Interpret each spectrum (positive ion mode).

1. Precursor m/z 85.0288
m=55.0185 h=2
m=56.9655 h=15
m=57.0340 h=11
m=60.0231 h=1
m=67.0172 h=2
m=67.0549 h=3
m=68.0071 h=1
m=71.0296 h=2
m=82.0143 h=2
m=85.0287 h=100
Losses from the precursor: CO to 57.0340, CH2O to 55.0185. Fragments with one fitting formula: 57.0340 C3H5O+, 55.0185 C3H3O+. RT 1.8 min.

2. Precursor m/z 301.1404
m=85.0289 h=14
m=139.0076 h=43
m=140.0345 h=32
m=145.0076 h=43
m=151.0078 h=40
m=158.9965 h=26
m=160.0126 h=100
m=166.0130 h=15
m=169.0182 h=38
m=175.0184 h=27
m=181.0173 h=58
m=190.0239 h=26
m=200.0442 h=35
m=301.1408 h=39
Composition C16H22NaO4+; not identified further. This ion alone may not settle the call. Much of the strong signal is not assigned to this ion. RT 1.8 min.

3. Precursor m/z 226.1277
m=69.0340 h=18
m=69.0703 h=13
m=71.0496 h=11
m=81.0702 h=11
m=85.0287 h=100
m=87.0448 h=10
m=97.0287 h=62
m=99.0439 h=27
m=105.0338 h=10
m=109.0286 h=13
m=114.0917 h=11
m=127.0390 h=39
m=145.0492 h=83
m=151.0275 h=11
Tentatively Eleutheroside C, CCOC1OC(CO)C(O)C(O)C1O or a related isomer (C8H16O6, [M+NH4]+). Likely class: Organooxygen compounds. (p = 0.58). RT 1.9 min.
Candidates for C8H16O6 [M+NH4]+, with the chance of each: 58% Eleutheroside C, CCOC1OC(CO)C(O)C(O)C1O; 5% 5-ethoxy-2-(hydroxymethyl)oxane-3,4,5-triol, CCOC1(O)COC(CO)C(O)C1O; 37% not listed
Annotated peaks: 69.0340 C4H5O+; 69.0703 C5H9+; 71.0496 C4H7O+; 81.0702 C6H9+; 85.0287 C4H5O2+; 87.0448 C4H7O2+; 97.0287 C5H5O2+; 99.0439 C5H7O2+; 105.0338 C7H5O+; 109.0286 C6H5O2+; 127.0390 C6H7O3+ (C2H13NO3 lost); 145.0492 C6H9O4+ (C2H11NO2 lost)

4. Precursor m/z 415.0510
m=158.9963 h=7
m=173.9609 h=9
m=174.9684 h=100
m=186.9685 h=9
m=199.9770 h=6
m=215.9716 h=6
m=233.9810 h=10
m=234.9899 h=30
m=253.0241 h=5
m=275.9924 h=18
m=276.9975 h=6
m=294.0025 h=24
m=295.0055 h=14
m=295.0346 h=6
Likely inorganic or metal-containing ion. (p = 0.80). RT 1.8 min.

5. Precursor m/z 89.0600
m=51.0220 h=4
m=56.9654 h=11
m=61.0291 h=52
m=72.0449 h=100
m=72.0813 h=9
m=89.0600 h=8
Losses from the precursor: C2H4 to 61.0291. Fragments with one fitting formula: 61.0291 C2H5O2+. RT 1.9 min.

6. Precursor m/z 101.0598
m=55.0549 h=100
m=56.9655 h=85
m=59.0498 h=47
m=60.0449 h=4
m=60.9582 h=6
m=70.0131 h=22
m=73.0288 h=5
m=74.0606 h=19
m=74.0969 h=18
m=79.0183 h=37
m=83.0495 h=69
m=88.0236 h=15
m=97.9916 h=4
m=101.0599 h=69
Ion C5H9O2+, likely [M+H]+ of C5H8O2; structure open. A better scan would help confirm this. (p = 0.89). RT 1.8 min.
Candidates for C5H8O2 [M+H]+, with the chance of each: 31% Acetylacetone, CC(=O)CC(C)=O; 4% Gamma-Valerolactone, CC1CCC(=O)O1; 3% 3,3-Dimethylacrylic acid, CC(C)=CC(=O)O; 3% Glutaraldehyde, O=CCCCC=O; 3% Tiglic acid, CC=C(C)C(=O)O; 56% not listed
Annotated peaks: 55.0549 C4H7+ (CH2O2 lost); 59.0498 C3H7O+ (C2H2O lost); 73.0288 C3H5O2+ (C2H4 lost); 83.0495 C5H7O+ (H2O lost); 101.0599 C5H9O2+ precursor

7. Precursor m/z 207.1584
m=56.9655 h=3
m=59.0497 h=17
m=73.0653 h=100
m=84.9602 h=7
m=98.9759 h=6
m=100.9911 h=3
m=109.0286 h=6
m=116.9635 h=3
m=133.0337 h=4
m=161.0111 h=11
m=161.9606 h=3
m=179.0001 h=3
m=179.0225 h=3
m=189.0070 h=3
Ion C10H23O4+, likely [M+H]+ of C10H22O4; structure open. Likely class: Organooxygen compounds. A better scan would help confirm this. (p = 0.91). RT 2.0 min.
Candidates for C10H22O4 [M+H]+, with the chance of each: 31% COCC(C)OCC(C)OCC(C)O; 4% 2-[2-(2-methoxypropoxy)propoxy]propan-1-ol, COC(C)COC(C)COC(C)CO; 3% 1-[2-(2-methoxypropoxy)propoxy]propan-2-ol, COC(C)COC(C)COCC(C)O; 62% not listed
Annotated peaks: 59.0497 C3H7O+; 73.0653 C4H9O+

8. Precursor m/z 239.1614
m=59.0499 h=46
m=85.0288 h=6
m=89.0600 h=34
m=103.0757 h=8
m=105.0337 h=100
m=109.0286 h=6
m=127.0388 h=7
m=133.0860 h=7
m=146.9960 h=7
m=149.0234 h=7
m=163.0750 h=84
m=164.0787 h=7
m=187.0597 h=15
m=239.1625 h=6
Ion formula probably C12H24NaO3+. This ion alone may not settle the call. RT 1.9 min.

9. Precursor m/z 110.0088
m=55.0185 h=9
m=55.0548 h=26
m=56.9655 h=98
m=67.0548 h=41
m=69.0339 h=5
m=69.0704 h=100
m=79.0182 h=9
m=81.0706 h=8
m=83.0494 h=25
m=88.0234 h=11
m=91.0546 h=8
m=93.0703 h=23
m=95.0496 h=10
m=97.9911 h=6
Unassigned. RT 1.9 min.

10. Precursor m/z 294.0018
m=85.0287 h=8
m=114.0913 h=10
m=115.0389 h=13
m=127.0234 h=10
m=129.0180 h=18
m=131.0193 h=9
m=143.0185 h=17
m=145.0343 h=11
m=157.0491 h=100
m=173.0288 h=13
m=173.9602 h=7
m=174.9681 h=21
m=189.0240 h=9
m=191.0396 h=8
Fragments with one fitting formula: 115.0389 C5H7O3+, 85.0287 C4H5O2+. RT 1.8 min.

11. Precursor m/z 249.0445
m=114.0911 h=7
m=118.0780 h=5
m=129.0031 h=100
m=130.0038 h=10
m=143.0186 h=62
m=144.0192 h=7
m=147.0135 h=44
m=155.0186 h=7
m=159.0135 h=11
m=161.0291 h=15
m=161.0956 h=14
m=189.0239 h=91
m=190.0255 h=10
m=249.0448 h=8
Losses from the precursor: C2H4O2 to 189.0239. RT 1.9 min.

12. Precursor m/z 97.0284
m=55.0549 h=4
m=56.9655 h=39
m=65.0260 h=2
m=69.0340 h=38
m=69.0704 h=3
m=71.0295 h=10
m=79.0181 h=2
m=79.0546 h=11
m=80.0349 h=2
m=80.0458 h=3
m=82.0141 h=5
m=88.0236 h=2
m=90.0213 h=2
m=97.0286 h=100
Ion formula probably C5H5O2+. RT 1.9 min.

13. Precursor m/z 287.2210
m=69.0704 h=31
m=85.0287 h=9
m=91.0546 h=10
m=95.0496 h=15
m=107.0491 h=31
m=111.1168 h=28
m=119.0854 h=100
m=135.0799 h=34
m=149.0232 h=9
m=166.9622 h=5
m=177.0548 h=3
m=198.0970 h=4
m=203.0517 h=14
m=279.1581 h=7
Likely 2,2,4-Trimethyl-1,3-pentadienol diisobutyrate, CC(C)C(=O)OCC(C)(C)C(OC(=O)C(C)C)C(C)C (C16H30O4, [M+H]+). (p = 0.79). RT 1.9 min.
Candidates for C16H30O4 [M+H]+, with the chance of each: 79% 2,2,4-Trimethyl-1,3-pentadienol diisobutyrate, CC(C)C(=O)OCC(C)(C)C(OC(=O)C(C)C)C(C)C; 21% not listed
Annotated peaks: 69.0704 C5H9+; 85.0287 C4H5O2+; 91.0546 C7H7+; 95.0496 C6H7O+; 107.0491 C7H7O+; 111.1168 C8H15+; 119.0854 C9H11+; 135.0799 C9H11O+

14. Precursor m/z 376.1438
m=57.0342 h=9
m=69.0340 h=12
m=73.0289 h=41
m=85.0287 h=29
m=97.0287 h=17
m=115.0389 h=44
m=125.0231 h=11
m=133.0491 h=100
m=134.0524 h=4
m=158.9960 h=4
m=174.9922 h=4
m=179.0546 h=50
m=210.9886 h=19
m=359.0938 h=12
Likely Lactobionic acid, O=C(O)C(O)C(O)C(OC1OC(CO)C(O)C(O)C1O)C(O)CO or a close isomer (C12H22O12, [M+NH4]+). Likely class: Fatty Acyls. (p = 0.88). RT 1.9 min.
Candidates for C12H22O12 [M+NH4]+, with the chance of each: 88% Lactobionic acid, O=C(O)C(O)C(O)C(OC1OC(CO)C(O)C(O)C1O)C(O)CO; 12% not listed
Annotated peaks: 57.0342 C3H5O+; 69.0340 C4H5O+; 73.0289 C3H5O2+; 85.0287 C4H5O2+; 97.0287 C5H5O2+; 115.0389 C5H7O3+; 125.0231 C6H5O3+; 133.0491 C5H9O4+; 179.0546 C6H11O6+

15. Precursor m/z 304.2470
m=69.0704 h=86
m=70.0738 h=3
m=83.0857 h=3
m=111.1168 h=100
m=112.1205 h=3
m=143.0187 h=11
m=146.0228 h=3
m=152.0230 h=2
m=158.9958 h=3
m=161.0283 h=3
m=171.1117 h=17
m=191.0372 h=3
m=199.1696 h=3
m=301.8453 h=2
Tentatively 2,2,4-Trimethyl-1,3-pentadienol diisobutyrate, CC(C)C(=O)OCC(C)(C)C(OC(=O)C(C)C)C(C)C (C16H30O4, [M+NH4]+). (p = 0.64). RT 1.9 min.
Candidates for C16H30O4 [M+NH4]+, with the chance of each: 64% 2,2,4-Trimethyl-1,3-pentadienol diisobutyrate, CC(C)C(=O)OCC(C)(C)C(OC(=O)C(C)C)C(C)C; 4% (3-butanoyloxy-2,2,4-trimethylpentyl) butanoate, CCCC(=O)OCC(C)(C)C(OC(=O)CCC)C(C)C; 32% not listed
Annotated peaks: 69.0704 C5H9+; 111.1168 C8H15+

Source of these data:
Organisms in the study include: Bacteria, Fungi
Instrument: Q Exactive Plus
Preparation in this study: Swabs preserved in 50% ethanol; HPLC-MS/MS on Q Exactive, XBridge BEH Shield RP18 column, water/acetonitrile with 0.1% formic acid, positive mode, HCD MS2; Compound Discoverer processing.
Material: building material coupon swab
Setting: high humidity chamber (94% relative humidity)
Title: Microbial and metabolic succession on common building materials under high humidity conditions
